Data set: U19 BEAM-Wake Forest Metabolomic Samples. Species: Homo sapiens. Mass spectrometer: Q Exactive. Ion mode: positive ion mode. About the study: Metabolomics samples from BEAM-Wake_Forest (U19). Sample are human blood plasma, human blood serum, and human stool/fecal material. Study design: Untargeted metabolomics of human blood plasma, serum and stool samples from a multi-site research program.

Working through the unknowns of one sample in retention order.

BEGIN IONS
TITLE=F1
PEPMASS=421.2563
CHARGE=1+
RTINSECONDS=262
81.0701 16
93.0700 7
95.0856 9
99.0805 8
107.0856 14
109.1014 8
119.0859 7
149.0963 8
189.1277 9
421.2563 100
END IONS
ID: By mass alone: 149.0963 C10H13O+, 119.0859 C9H11+, 109.1014 C8H13+, 107.0856 C8H11+, 99.0805 C6H11O+, 95.0856 C7H11+, 93.0700 C7H9+, 81.0701 C6H9+. Formula: undetermined. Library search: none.

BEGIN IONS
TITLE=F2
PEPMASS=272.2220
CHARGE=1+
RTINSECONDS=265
81.0701 35 C6H9+
127.1120 76 C8H15O+
143.1072 30 C8H15O2+
145.1014 25 C11H13+
151.1120 70
155.1068 39 C9H15O2+
156.1385 30 C9H18NO+
174.1490 27 C9H20NO2+
237.1851 87 C15H25O2+
254.2480 100
END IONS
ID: Composition C15H30NO3+; not identified further. Estimated probability 1.00.

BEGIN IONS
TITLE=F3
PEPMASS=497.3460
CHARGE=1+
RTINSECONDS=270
69.0702 49 C5H9+
81.0700 100 C6H9+
83.0858 32 C6H11+
89.0598 64
93.0700 37 C7H9+
95.0856 67 C7H11+
99.0805 55 C6H11O+
109.1014 42 C8H13+
119.0859 31 C9H11+
133.1014 35 C10H13+
END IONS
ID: Tentative composition C28H49O7+. This ion alone may not settle the call. Estimated probability 0.64.

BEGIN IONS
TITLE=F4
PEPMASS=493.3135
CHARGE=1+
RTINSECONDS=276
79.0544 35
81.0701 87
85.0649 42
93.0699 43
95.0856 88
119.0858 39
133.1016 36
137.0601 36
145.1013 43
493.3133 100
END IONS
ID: By mass alone: 145.1013 C11H13+, 137.0601 C8H9O2+, 133.1016 C10H13+, 119.0858 C9H11+, 95.0856 C7H11+, 93.0699 C7H9+, 85.0649 C5H9O+, 81.0701 C6H9+, 79.0544 C6H7+. Candidate ion formulas, none certain: C26H46NaO7+, score 0.27. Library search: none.

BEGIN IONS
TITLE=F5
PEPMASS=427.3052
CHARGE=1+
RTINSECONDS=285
81.0700 100 C6H9+
93.0698 45 C7H9+
95.0857 59 C7H11+
99.0805 81 C6H11O+
107.0857 51 C8H11+
109.1014 54 C8H13+
114.0915 61
149.0962 79 C10H13O+
189.1277 41 C13H17O+
355.2633 43 C24H35O2+
END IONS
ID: C24H43O6+; most likely C24H42O6 as [M+H]+. No structure assigned. Estimated probability 0.74.

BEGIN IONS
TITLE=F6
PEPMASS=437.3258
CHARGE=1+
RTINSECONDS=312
69.0702 100 C5H9+
81.0701 39 C6H9+
95.0856 31 C7H11+
109.1015 29 C8H13+
119.0858 28 C9H11+
121.1015 38 C9H13+
139.1121 49 C9H15O+
147.1172 31 C11H15+
161.1325 29 C12H17+
303.1204 33
END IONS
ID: Tentative composition C26H45O5+. Estimated probability 0.81.

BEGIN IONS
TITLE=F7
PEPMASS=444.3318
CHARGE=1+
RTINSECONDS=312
81.0701 11 C6H9+
91.8881 11
95.0857 11 C7H11+
107.0857 10 C8H11+
109.1014 11 C8H13+
121.1013 12 C9H13+
149.0963 100 C10H13O+
150.0997 15
165.0911 11 C10H13O2+
189.1283 10 C13H17O+
END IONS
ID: Tentative composition C24H46NO6+. Estimated probability 0.58.

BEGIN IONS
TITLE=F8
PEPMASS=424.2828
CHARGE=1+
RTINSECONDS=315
67.0546 47 C5H7+
81.0701 98 C6H9+
95.0856 100 C7H11+
107.0857 27 C8H11+
109.1014 60 C8H13+
123.1171 38 C9H15+
135.1172 32 C10H15+
165.0912 47 C10H13O2+
261.2216 36 C18H29O+
279.2321 88 C18H31O2+
END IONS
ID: Tentative composition C20H43NO6P+. This scan alone may not settle the call. Estimated probability 0.66.

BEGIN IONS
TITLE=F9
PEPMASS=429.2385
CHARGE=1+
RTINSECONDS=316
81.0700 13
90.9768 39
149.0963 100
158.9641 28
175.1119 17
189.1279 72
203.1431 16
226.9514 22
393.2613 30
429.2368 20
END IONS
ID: Losses from the precursor: HCl to 393.2613. By mass alone: 149.0963 C10H13O+, 81.0700 C6H9+. Formula: undetermined. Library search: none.

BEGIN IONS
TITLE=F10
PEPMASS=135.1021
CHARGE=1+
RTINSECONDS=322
73.0651 100 C4H9O+
74.0684 6
79.0545 4
89.0599 13 C4H9O2+
91.0543 11
91.8884 6
93.0700 36
94.0733 5
107.0857 42
119.0859 5
END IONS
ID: [M+H]+ of C6H14O3; a weak lead is 2-(2-Ethoxyethoxy)ethanol, CCOCCOCCO or something close to it. Likely class: Organooxygen compounds. Estimated probability 0.52.
Candidates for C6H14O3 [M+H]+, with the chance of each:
2-(2-Ethoxyethoxy)ethanol, CCOCCOCCO 0.48
none of these 0.52

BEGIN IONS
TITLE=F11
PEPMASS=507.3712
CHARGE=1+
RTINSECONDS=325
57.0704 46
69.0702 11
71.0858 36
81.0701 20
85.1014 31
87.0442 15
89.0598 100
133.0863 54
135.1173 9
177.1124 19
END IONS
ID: By mass alone: 135.1173 C10H15+, 133.0863 C6H13O3+, 89.0598 C4H9O2+, 87.0442 C4H7O2+, 85.1014 C6H13+, 81.0701 C6H9+, 71.0858 C5H11+, 69.0702 C5H9+, 57.0704 C4H9+. Candidate ion formulas, none certain: C27H55O6S+, score 0.36. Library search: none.

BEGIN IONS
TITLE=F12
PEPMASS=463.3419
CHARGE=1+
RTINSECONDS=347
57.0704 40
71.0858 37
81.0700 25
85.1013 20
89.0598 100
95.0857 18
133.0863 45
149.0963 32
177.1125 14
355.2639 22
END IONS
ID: By mass alone: 149.0963 C10H13O+, 133.0863 C6H13O3+, 95.0857 C7H11+, 89.0598 C4H9O2+, 85.1013 C6H13+, 81.0700 C6H9+, 71.0858 C5H11+, 57.0704 C4H9+. Formula: undetermined. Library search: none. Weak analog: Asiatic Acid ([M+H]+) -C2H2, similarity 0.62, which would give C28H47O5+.

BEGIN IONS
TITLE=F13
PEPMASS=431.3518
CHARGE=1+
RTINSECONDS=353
57.0704 25 C4H9+
89.0598 56
90.9767 27
119.0857 17 C9H11+
133.0864 26
151.0756 100 C9H11O2+
158.9642 19
191.1070 44 C12H15O2+
226.9521 17
273.2218 29 C19H29O+
END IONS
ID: Tentative composition C28H47O3+. Estimated probability 0.82.

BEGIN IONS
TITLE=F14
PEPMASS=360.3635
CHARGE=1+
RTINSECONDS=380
58.0656 18 C3H8N+
91.0543 49 C7H7+
99.0442 6
105.0336 20
119.0858 27 C9H11+
120.0892 6
163.0753 51
164.0789 7
268.2998 25 C18H38N+
360.3625 100 C25H46N+ (precursor)
END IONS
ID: Cetalkonium, CCCCCCCCCCCCCCCC[N+](C)(C)Cc1ccccc1 or a close isomer (C25H46N, [M]+). Likely class: Benzene and substituted derivatives. Estimated probability 0.95.
Candidates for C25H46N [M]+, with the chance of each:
Cetalkonium, CCCCCCCCCCCCCCCC[N+](C)(C)Cc1ccccc1 0.95
none of these 0.05

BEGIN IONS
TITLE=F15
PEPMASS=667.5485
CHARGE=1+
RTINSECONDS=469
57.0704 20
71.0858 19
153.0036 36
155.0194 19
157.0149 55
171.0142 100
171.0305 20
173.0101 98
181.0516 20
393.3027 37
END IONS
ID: By mass alone: 71.0858 C5H11+, 57.0704 C4H9+. Formula: undetermined. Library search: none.
